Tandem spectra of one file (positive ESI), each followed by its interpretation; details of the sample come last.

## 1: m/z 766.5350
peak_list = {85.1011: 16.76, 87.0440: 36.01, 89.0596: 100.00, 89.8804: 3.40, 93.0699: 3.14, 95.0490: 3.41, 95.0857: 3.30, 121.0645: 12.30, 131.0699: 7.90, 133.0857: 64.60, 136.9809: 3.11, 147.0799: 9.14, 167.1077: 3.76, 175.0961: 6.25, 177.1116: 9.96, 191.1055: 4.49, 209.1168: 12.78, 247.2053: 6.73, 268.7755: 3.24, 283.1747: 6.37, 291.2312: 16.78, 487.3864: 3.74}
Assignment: [M+NH4]+ of C39H72O13; a weak lead is CCCCCCCCCc1ccc(OCCOCCOCCOCCOCCOCCOCCOCCOCCOCCOCCOCCO)cc1 or something close to it. Observed at 5.9 min.
Candidates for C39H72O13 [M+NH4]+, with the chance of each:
CCCCCCCCCc1ccc(OCCOCCOCCOCCOCCOCCOCCOCCOCCOCCOCCOCCO)cc1 (33%)
CCCCCCC(C)(C)c1ccc(OCCOCCOCCOCCOCCOCCOCCOCCOCCOCCOCCOCCO)cc1 (4%)
other (63%)
Assigned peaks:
m/z 85.1011 C6H13+
m/z 87.0440 C4H7O2+
m/z 89.0596 C4H9O2+
m/z 121.0645 C8H9O+
m/z 131.0699 C6H11O3+
m/z 133.0857 C6H13O3+
m/z 147.0799 C10H11O+
m/z 175.0961 C8H15O4+
m/z 177.1116 C8H17O4+
m/z 191.1055 C12H15O2+
m/z 209.1168 C12H17O3+
m/z 247.2053 C17H27O+
m/z 283.1747 C12H27O7+
m/z 291.2312 C19H31O2+

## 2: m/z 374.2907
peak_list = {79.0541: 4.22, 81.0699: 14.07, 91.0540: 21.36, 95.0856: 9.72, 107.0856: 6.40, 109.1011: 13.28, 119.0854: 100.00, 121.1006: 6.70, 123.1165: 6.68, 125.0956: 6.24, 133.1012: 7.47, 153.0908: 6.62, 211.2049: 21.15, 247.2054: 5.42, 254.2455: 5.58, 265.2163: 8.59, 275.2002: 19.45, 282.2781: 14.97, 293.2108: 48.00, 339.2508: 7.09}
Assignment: Ion C20H40NO5+, likely [M+NH4]+ of C20H36O5; structure open. A better scan would help confirm this. Observed at 5.9 min.
Assigned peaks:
m/z 79.0541 C6H7+
m/z 81.0699 C6H9+
m/z 91.0540 C7H7+
m/z 95.0856 C7H11+
m/z 107.0856 C8H11+
m/z 109.1011 C8H13+
m/z 119.0854 C9H11+
m/z 121.1006 C9H13+
m/z 123.1165 C9H15+
m/z 133.1012 C10H13+
m/z 153.0908 C9H13O2+
m/z 211.2049 C14H27O+
m/z 247.2054 C17H27O+
m/z 265.2163 C17H29O2+
m/z 275.2002 C18H27O2+ loss of C2H13NO3
m/z 282.2781 C18H36NO+ loss of C2H4O4
m/z 293.2108 C18H29O3+ loss of C2H11NO2

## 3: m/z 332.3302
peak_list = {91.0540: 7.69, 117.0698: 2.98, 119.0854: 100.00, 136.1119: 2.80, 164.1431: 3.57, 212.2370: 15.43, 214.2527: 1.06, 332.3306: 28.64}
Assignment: [M]+ of C23H42N; probably dodecyl-[(4-ethylphenyl)methyl]-dimethylazanium, CCCCCCCCCCCC[N+](C)(C)Cc1ccc(CC)cc1 or a near isomer. Observed at 6.0 min.
Candidates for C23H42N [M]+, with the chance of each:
dodecyl-[(4-ethylphenyl)methyl]-dimethylazanium, CCCCCCCCCCCC[N+](C)(C)Cc1ccc(CC)cc1 (72%)
other (28%)
Assigned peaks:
m/z 91.0540 C7H7+
m/z 119.0854 C9H11+
m/z 212.2370 C14H30N+
m/z 332.3306 C23H42N+ (precursor)

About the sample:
Species named by the depositors: Homo sapiens
Instrument: Q Exactive
Run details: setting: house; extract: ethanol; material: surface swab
Study: Homechem LCMS data
Repository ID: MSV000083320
